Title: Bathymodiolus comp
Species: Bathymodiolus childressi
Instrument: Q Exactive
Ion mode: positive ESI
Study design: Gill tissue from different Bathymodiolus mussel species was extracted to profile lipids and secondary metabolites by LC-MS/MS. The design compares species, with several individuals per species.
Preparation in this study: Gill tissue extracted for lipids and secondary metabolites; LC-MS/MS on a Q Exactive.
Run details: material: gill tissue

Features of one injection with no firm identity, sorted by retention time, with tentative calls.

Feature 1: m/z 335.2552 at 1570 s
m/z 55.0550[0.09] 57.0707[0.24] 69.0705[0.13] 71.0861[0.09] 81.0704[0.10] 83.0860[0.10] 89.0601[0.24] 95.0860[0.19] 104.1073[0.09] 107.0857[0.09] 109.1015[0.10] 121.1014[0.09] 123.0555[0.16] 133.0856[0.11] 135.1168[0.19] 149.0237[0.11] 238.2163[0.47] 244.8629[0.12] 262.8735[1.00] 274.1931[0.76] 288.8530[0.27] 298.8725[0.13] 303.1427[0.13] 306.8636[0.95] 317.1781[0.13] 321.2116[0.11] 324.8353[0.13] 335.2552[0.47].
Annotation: Fragments with one fitting formula: 135.1168 C10H15+, 123.0555 C6H7N2O+, 121.1014 C9H13+, 109.1015 C8H13+, 107.0857 C8H11+, 104.1073 C5H14NO+, 95.0860 C7H11+, 89.0601 C4H9O2+, 83.0860 C6H11+, 81.0704 C6H9+, 71.0861 C5H11+, 69.0705 C5H9+.

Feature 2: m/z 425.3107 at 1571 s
m/z 57.0343[0.09] [C3H5O+] 59.0499[1.00] [C3H7O+] 89.0602[0.08] [C4H9O2+ (piece *COC(C)CO)] 101.0601[0.14] [C5H9O2+] 117.0912[0.24] [C6H13O2+] 365.1937[0.06].
Annotation: [M+H]+ of C21H44O8, probably PPG (7), CC(O)COC(C)COC(C)COC(C)COC(C)COC(C)COC(C)CO. Likely class: Organooxygen compounds. Estimated probability 0.71.
Chance of each structure for C21H44O8 [M+H]+: PPG (7), CC(O)COC(C)COC(C)COC(C)COC(C)COC(C)COC(C)CO: 71%; not listed: 29%

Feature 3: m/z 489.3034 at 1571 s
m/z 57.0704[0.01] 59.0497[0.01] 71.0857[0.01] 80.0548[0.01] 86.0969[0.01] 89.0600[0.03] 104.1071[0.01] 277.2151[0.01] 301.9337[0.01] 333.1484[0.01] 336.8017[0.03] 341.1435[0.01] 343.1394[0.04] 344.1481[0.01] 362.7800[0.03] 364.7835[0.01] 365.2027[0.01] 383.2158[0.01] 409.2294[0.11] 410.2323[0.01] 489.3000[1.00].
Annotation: Fragments with one fitting formula: 104.1071 C5H14NO+, 89.0600 C4H9O2+, 86.0969 C5H12N+, 71.0857 C5H11+, 59.0497 C3H7O+, 57.0704 C4H9+.

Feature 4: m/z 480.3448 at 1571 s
m/z 57.0707[0.05] [C4H9+] 69.0706[0.08] [C5H9+] 81.0706[0.05] [C6H9+] 83.0864[0.05] [C6H11+] 86.0971[0.06] [C5H12N+] 95.0860[0.05] [C7H11+] 101.0601[0.05] [C5H9O2+] 104.1074[1.00] [C5H14NO+] 184.0732[0.15] [C5H15NO4P+] 339.2890[0.58] 340.2932[0.08] 480.3457[0.07] [C24H51NO6P+ precursor].
Annotation: Likely formula C24H50NO6P ([M+H]+, ion C24H51NO6P+). Likely class: Glycerophospholipids. Estimated probability 0.96.

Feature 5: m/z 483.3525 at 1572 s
m/z 57.0343[0.07] [C3H5O+] 59.0499[1.00] [C3H7O+] 89.0602[0.17] [C4H9O2+] 101.0601[0.20] [C5H9O2+] 104.1074[0.09] 115.0755[0.04] [C6H11O2+] 117.0914[0.21] [C6H13O2+] 133.0864[0.08] [C6H13O3+] 311.2568[0.05].
Annotation: [M+H]+ of C24H50O9; probably PPG (8), CC(O)COC(C)COC(C)COC(C)COC(C)COC(C)COC(C)COC(C)CO or a near isomer. Likely class: Organooxygen compounds. Estimated probability 0.90.
Chance of each structure for C24H50O9 [M+H]+: PPG (8), CC(O)COC(C)COC(C)COC(C)COC(C)COC(C)COC(C)COC(C)CO: 25%; CC(O)COC(C)COC(C)COC(C)COCC(C)OCC(C)OCC(C)OCC(C)O: 12%; not listed: 63%

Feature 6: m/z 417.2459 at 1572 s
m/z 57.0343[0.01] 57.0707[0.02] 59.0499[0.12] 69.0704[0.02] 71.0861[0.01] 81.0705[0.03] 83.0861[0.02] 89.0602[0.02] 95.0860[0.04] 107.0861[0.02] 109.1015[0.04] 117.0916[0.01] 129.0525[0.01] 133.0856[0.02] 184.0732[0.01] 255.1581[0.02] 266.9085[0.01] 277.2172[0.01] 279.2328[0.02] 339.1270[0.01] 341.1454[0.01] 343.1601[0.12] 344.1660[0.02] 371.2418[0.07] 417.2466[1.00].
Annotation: Neutral losses: CH2O2 to 371.2418. Fragments with one fitting formula: 117.0916 C6H13O2+, 109.1015 C8H13+, 107.0861 C8H11+, 95.0860 C7H11+, 89.0602 C4H9O2+, 83.0861 C6H11+, 81.0705 C6H9+, 71.0861 C5H11+, 69.0704 C5H9+.

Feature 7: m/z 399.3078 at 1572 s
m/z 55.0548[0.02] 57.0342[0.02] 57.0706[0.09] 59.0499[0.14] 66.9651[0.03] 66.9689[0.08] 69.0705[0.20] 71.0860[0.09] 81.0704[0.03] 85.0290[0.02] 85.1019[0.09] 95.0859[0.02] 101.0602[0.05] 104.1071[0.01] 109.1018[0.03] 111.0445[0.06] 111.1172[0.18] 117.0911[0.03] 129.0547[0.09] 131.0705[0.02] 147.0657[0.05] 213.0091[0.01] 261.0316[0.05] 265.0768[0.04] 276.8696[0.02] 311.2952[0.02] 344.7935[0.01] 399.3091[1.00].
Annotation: Fragments with one fitting formula: 147.0657 C6H11O4+, 131.0705 C6H11O3+, 129.0547 C6H9O3+, 117.0911 C6H13O2+, 111.1172 C8H15+, 111.0445 C6H7O2+, 109.1018 C8H13+, 104.1071 C5H14NO+, 101.0602 C5H9O2+, 95.0859 C7H11+, 85.1019 C6H13+, 85.0290 C4H5O2+, 81.0704 C6H9+, 71.0860 C5H11+, 69.0705 C5H9+, 55.0548 C4H7+.

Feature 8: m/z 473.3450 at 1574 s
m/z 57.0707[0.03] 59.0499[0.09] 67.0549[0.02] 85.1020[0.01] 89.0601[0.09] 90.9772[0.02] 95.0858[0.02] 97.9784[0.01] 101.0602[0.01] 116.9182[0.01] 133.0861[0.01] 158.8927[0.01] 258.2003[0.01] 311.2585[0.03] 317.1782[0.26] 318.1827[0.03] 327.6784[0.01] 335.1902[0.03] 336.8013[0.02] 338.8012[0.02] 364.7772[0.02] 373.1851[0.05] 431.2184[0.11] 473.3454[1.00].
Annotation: Ion formula probably C24H50NaO7+.
